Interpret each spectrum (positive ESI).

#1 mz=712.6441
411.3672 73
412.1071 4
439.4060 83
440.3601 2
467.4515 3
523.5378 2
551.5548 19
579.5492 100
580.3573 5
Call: Ion formula probably C43H86NO6+. Eluted at 4023 s.

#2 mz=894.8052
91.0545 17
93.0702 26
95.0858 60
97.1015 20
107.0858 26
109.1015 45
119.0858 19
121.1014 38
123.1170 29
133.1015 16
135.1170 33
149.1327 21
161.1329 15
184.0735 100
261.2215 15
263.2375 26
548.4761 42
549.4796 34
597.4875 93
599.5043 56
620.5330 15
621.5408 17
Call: Small ions: 161.1329 C12H17+, 149.1327 C11H17+, 135.1170 C10H15+, 133.1015 C10H13+, 123.1170 C9H15+, 121.1014 C9H13+, 119.0858 C9H11+, 109.1015 C8H13+, 107.0858 C8H11+, 97.1015 C7H13+, 95.0858 C7H11+, 93.0702 C7H9+, 91.0545 C7H7+. Eluted at 4076 s.

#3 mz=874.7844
263.2004 1
313.3102 1
551.5884 1
573.5279 6
575.5278 86
576.1575 4
577.5181 66 C37H69O4+
578.2521 3
579.5814 1
601.5211 100 C39H69O4+
602.5103 2
603.5514 16
839.7727 8
857.8032 56
858.8273 1
Call: Ion formula probably C55H104NO6+. Eluted at 4226 s.

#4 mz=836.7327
95.0858 13 C7H11+
97.1014 5 C7H13+
109.1016 9 C8H13+
111.1169 2
121.1013 4 C9H13+
123.1168 5 C9H15+
135.1169 4 C10H15+
146.9819 6
165.1642 2
184.0731 18 C9H12O4+•
207.9991 2
239.2360 9 C16H31O+
265.2520 6 C18H33O+
313.2735 9 C19H37O3+
549.4846 6
551.5027 26 C35H67O4+
577.5184 100 C37H69O4+
651.5209 2
652.5969 8
653.6046 29
776.5768 2
777.5950 9
Call: Ion formula probably C51H98NO7+. Eluted at 4083 s.

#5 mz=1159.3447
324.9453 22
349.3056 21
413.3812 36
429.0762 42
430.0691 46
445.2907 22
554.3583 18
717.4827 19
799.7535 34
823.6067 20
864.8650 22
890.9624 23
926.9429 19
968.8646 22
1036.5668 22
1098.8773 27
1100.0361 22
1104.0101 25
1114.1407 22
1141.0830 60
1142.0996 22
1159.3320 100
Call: Ion formula probably C52H64NaO28+. Some main peaks are unassigned, so the spectrum may be mixed. Eluted at 4112 s.

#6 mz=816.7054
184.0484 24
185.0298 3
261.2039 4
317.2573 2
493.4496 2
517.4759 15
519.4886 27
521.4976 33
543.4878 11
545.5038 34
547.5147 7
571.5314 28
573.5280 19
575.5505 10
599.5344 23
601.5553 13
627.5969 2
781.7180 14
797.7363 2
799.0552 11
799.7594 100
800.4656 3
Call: Ion formula probably C51H94NO6+. Eluted at 4057 s.

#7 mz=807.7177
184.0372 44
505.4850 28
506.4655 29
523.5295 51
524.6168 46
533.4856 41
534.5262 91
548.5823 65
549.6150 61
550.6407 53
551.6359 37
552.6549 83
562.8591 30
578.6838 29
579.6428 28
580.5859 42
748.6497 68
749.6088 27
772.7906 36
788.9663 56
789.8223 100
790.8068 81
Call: Ion formula probably C49H95N2O6+. This ion alone may not settle the call. Eluted at 4085 s.

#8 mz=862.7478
95.0856 12 C7H11+
109.1012 9 C8H13+
121.1019 5 C9H13+
123.1162 3
135.1166 6 C10H15+
184.0702 4
221.9602 3
229.0800 3
233.1884 3
245.2387 3
257.0620 2
265.2524 8 C18H33O+
291.2457 3
313.2744 21 C19H37O3+
339.2869 9
355.2893 3
426.3799 3
466.1522 3
466.8704 3
521.4122 4
577.5179 100 C37H69O4+
603.5327 11 C39H71O4+
Call: Ion formula probably C53H100NO7+. Eluted at 4093 s.

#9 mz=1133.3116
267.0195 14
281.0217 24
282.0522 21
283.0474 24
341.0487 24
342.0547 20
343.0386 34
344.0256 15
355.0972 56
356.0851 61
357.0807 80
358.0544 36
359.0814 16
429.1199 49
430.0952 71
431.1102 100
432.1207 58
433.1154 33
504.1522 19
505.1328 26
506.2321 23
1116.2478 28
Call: Likely siloxane background ion. This scan alone may not settle the call. Eluted at 4109 s.

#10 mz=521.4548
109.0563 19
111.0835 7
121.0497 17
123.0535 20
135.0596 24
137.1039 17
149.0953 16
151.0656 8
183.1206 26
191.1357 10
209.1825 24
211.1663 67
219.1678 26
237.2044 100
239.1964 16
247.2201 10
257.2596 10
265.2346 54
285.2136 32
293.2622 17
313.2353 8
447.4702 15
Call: Ion formula C33H61O4+; adduct and structure open. This scan alone may not settle the call. Eluted at 4156 s.

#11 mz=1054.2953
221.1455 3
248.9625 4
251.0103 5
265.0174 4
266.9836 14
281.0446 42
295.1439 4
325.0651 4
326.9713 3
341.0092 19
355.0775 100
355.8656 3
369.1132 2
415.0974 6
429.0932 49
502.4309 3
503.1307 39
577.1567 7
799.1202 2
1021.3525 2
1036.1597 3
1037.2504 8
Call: Likely siloxane background ion. This scan alone may not settle the call. Eluted at 4063 s.

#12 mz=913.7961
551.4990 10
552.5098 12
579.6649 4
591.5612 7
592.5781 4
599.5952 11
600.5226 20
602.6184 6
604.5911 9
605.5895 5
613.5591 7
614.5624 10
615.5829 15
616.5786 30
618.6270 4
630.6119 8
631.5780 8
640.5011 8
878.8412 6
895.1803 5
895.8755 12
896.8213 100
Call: Ion formula probably C57H105N2O6+. This ion alone may not settle the call. Eluted at 4190 s.

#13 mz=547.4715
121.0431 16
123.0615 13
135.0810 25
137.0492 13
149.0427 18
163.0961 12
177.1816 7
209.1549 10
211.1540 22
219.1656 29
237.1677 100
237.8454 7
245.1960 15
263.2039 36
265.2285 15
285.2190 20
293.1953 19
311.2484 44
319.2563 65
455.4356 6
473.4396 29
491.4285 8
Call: Ion formula C35H63O4+; adduct and structure open. This scan alone may not settle the call. Some main peaks are unassigned, so the spectrum may be mixed. Eluted at 4101 s.

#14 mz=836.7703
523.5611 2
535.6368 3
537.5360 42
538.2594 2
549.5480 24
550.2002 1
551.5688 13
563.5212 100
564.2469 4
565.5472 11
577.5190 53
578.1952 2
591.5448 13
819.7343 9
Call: Ion formula C52H102NO6+; adduct and structure open. Eluted at 4224 s.

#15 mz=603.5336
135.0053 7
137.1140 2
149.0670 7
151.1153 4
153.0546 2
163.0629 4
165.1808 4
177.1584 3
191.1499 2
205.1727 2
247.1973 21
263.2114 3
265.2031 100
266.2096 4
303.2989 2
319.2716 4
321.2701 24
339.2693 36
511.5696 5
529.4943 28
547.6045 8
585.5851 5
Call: Ion formula C39H71O4+; adduct and structure open. This scan alone may not settle the call. Eluted at 4030 s.

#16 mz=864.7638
519.5753 4
549.5138 7
551.5215 9
563.4808 4
565.5309 20
577.5607 20
591.5182 100 C34H71O7+
592.2079 4
593.5212 6
619.5590 7
805.5277 1
846.1678 1
847.6754 27
Call: Ion formula probably C53H102NO7+. Eluted at 4013 s.

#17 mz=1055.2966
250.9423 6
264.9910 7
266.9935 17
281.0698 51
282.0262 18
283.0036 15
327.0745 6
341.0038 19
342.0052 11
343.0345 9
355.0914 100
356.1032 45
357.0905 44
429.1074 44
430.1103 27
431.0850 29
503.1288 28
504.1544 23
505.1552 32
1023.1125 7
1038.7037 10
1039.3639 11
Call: Likely siloxane background ion. This scan alone may not settle the call. Eluted at 4061 s.

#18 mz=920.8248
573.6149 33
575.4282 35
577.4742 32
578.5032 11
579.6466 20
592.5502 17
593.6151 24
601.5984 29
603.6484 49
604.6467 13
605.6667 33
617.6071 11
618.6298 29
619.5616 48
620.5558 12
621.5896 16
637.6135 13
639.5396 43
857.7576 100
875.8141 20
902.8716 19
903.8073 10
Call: Ion formula probably C57H110NO7+. The call may need more than this one scan. Eluted at 4024 s.

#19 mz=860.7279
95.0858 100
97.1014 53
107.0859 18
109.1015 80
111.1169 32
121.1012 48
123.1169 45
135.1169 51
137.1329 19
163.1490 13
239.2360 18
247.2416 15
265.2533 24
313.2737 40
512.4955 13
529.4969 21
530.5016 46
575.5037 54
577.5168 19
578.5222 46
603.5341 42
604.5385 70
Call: Small ions: 163.1490 C12H19+, 137.1329 C10H17+, 135.1169 C10H15+, 123.1169 C9H15+, 121.1012 C9H13+, 111.1169 C8H15+, 109.1015 C8H13+, 107.0859 C8H11+, 97.1014 C7H13+, 95.0858 C7H11+. Eluted at 4038 s.

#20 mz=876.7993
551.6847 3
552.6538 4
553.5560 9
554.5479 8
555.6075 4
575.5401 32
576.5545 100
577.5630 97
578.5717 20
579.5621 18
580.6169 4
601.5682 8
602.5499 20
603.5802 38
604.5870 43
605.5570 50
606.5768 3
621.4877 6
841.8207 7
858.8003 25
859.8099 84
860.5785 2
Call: Ion formula probably C55H106NO6+. Eluted at 4196 s.

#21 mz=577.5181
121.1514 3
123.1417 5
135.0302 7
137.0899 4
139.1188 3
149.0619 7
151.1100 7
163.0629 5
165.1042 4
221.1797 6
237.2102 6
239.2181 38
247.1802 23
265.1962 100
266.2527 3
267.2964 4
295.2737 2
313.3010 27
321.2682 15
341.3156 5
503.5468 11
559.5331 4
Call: Ion formula C37H69O4+; adduct and structure open. This scan alone may not settle the call. Eluted at 4046 s.

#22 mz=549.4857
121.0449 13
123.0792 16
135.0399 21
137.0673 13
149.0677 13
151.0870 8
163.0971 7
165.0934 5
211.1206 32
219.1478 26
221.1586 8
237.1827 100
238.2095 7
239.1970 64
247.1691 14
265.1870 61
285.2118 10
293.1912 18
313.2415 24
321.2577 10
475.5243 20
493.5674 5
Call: Ion formula C35H65O4+; adduct and structure open. This scan alone may not settle the call. Eluted at 4145 s.

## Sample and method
Species: Mus musculus
Mass spectrometer: LTQ Orbitrap Velos Pro
Study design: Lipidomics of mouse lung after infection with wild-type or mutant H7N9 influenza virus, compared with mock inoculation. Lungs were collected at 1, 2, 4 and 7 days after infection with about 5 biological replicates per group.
Time: 1 days
Method: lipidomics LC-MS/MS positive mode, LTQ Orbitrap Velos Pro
Material: lung
Title: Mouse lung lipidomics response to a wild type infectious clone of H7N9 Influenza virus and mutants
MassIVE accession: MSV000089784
